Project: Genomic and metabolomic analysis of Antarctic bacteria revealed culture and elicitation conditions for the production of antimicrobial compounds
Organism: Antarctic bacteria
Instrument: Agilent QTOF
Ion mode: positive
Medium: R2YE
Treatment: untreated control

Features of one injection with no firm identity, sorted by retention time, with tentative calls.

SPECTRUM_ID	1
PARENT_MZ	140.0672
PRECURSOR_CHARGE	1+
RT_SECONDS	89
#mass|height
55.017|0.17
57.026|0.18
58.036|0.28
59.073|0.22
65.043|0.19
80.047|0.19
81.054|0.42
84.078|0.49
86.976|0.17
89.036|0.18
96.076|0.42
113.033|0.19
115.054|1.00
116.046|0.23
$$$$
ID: Ion formula probably C5H11NNaO2+. A better scan would help confirm this. Some main peaks are unassigned, so the spectrum may be mixed.

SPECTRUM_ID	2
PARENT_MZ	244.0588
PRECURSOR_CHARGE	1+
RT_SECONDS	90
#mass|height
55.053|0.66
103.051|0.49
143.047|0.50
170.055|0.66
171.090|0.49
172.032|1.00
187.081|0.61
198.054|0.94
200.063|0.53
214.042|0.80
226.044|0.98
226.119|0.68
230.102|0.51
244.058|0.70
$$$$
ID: Ion formula probably C13H10NO4+. Some main peaks are unassigned, so the spectrum may be mixed.

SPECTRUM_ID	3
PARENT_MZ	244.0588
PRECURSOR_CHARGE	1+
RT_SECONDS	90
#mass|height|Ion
77.037|0.73|C6H5+
89.034|0.49|
101.037|0.43|C8H5+
103.051|0.34|
105.030|0.27|
115.055|1.00|C9H7+
120.008|0.36|
129.031|0.32|
129.066|0.21|
134.079|0.21|
154.026|0.34|
157.043|0.22|
159.037|0.20|
172.037|0.36|C10H6NO2+ (C3H4O2 lost)
$$$$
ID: Ion formula probably C13H10NO4+.
Structure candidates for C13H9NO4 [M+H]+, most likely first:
- 0.14 4-Nitrophenyl benzoate, O=C(Oc1ccc([N+](=O)[O-])cc1)c1ccccc1
- 0.86 something else

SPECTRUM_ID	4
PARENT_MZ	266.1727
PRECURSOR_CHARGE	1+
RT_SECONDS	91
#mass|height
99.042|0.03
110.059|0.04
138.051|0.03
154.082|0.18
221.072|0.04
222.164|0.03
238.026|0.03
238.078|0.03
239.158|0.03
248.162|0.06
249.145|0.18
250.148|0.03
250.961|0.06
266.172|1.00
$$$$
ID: Ion formula probably C15H24NO3+. A better scan would help confirm this.

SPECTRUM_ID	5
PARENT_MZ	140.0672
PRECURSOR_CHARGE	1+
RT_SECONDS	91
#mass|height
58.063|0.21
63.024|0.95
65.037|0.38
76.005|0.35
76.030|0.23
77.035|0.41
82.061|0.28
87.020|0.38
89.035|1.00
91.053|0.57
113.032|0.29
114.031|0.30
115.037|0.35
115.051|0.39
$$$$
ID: Ion formula probably C5H11NNaO2+. This ion alone may not settle the call. Some main peaks are unassigned, so the spectrum may be mixed.

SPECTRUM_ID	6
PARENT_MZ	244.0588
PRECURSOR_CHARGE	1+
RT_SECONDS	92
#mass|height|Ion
77.038|0.59|C6H5+
78.041|0.60|
89.041|0.50|
91.052|0.47|
101.040|0.81|C8H5+
103.055|0.73|C8H7+
104.054|0.43|
105.033|0.81|C7H5O+
115.053|1.00|C9H7+
116.049|0.71|C8H6N+
130.028|0.54|
140.045|0.50|
158.036|0.53|
172.040|0.64|C10H6NO2+ (C3H4O2 lost)
$$$$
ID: Ion formula probably C13H10NO4+.

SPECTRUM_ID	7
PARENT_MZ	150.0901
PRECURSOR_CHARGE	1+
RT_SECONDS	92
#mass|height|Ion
55.018|0.11|C3H3O+ (C6H9N lost)
69.032|0.12|C4H5O+ (C5H7N lost)
69.070|0.11|C5H9+ (C4H3NO lost)
79.054|0.14|C6H7+ (C3H5NO lost)
80.047|0.13|
108.081|0.13|C7H10N+ (C2H2O lost)
122.060|0.48|C7H8NO+ (C2H4 lost)
122.094|0.11|
122.988|0.11|
123.074|0.17|
124.038|0.12|
125.037|0.11|
134.095|0.11|
150.090|1.00|C9H12NO+ precursor
$$$$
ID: Likely formula C9H11NO ([M+H]+, ion C9H12NO+).
Structure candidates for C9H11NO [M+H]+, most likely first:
- 0.07 3,4-Dihydro-5-(5-methyl-2-furanyl)-2H-pyrrole, Cc1ccc(C2=NCCC2)o1
- 0.04 2-methyl-4-methylidene-6,7-dihydro-5H-furo[2,3-b]pyridine, C=C1CCNc2oc(C)cc21
- 0.04 2-ethenyl-4,5,6,7-tetrahydro-1,3-benzoxazole, C=Cc1nc2c(o1)CCCC2
- 0.85 something else

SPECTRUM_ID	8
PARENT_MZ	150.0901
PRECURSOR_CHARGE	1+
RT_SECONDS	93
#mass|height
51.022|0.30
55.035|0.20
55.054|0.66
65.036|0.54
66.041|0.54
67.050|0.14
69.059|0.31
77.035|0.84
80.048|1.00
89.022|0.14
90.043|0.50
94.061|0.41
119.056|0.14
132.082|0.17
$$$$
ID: Likely formula C9H11NO ([M+H]+, ion C9H12NO+). Some main peaks are unassigned, so the spectrum may be mixed.

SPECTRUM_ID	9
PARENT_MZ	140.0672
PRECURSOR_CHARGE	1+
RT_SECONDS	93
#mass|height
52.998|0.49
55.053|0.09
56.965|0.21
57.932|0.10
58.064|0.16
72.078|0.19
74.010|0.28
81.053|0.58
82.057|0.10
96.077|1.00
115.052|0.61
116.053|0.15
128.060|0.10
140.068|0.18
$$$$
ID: Ion formula probably C5H11NNaO2+. A better scan would help confirm this.

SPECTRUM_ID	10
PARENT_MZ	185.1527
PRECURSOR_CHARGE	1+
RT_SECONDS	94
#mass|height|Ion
55.055|0.62|C4H7+
57.068|0.16|
67.056|0.27|
69.070|0.44|C5H9+
83.050|0.15|C5H7O+
93.071|0.23|C7H9+ (C4H12O2 lost)
95.086|1.00|C7H11+ (C4H10O2 lost)
96.087|0.15|
97.066|0.16|C6H9O+ (C5H12O lost)
131.071|0.14|
140.056|0.18|
146.082|0.18|
160.046|0.21|
167.059|0.33|
$$$$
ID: Likely formula C11H20O2 ([M+H]+, ion C11H21O2+).
Structure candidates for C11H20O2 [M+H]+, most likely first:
- 0.19 2-Methyl-7-propyl-1,6-dioxaspiro[4.4]nonane, CCCC1CCC2(CCC(C)O2)O1
- 0.06 delta-Undecalactone, CCCCCCC1CCCC(=O)O1
- 0.06 9-Methyldecano-4-lactone, CC(C)CCCCC1CCC(=O)O1
- 0.69 something else

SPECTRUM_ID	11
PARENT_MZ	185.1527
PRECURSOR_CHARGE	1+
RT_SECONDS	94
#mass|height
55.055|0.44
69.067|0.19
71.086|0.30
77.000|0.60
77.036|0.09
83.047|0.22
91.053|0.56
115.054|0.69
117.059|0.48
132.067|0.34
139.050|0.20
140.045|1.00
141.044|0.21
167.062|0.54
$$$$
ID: Ion formula probably C11H21O2+. Some main peaks are unassigned, so the spectrum may be mixed.

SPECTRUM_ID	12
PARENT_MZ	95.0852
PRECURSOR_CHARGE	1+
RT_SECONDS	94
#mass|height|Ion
53.036|0.19|
55.054|0.85|C4H7+ (C3H4 lost)
56.054|0.06|
56.943|0.06|
57.048|0.06|
67.027|0.24|
67.054|1.00|C5H7+ (C2H4 lost)
69.065|0.18|
71.013|0.21|
79.052|0.12|C6H7+ (CH4 lost)
80.054|0.21|
81.056|0.31|
91.052|0.15|
95.084|0.06|C7H11+ precursor
$$$$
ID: Ion formula probably C7H11+.

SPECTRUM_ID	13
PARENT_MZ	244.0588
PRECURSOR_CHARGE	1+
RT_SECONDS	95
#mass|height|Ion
51.023|0.04|C4H3+
124.081|0.03|
174.036|0.05|
182.056|0.06|
187.036|0.05|
198.055|0.21|C12H8NO2+ (CH2O2 lost)
199.056|0.06|
214.049|0.12|C12H8NO3+ (CH2O lost)
215.053|0.04|
216.065|0.05|C12H10NO3+ (CO lost)
218.116|0.03|
226.050|0.40|C13H8NO3+ (H2O lost)
227.051|0.03|
244.059|1.00|C13H10NO4+ precursor
$$$$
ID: Likely formula C13H9NO4 ([M+H]+, ion C13H10NO4+).

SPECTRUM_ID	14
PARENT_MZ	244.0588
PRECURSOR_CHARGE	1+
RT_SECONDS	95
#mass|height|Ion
77.038|0.36|C6H5+
89.038|0.72|C7H5+
101.037|0.52|C8H5+
103.053|0.38|C8H7+
105.032|1.00|C7H5O+
115.053|0.49|C9H7+
126.030|0.19|
127.053|0.23|C10H7+
129.039|0.17|
131.048|0.34|C9H7O+
148.097|0.17|
157.026|0.21|
173.038|0.17|
175.107|0.16|
$$$$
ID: Ion formula probably C13H10NO4+.
Structure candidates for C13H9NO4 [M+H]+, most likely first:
- 0.15 4-Nitrophenyl benzoate, O=C(Oc1ccc([N+](=O)[O-])cc1)c1ccccc1
- 0.85 something else

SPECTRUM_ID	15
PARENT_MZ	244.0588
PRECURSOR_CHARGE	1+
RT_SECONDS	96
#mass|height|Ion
157.026|0.11|
185.054|0.11|
198.055|0.46|C12H8NO2+ (CH2O2 lost)
199.066|0.11|
202.050|0.12|C11H8NO3+ (C2H2O lost)
210.054|0.13|
212.032|0.14|
214.055|0.19|
215.068|0.18|
216.096|0.14|
226.050|0.68|C13H8NO3+ (H2O lost)
226.128|0.12|
227.049|0.14|
244.060|1.00|C13H10NO4+ precursor
$$$$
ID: Ion formula probably C13H10NO4+.
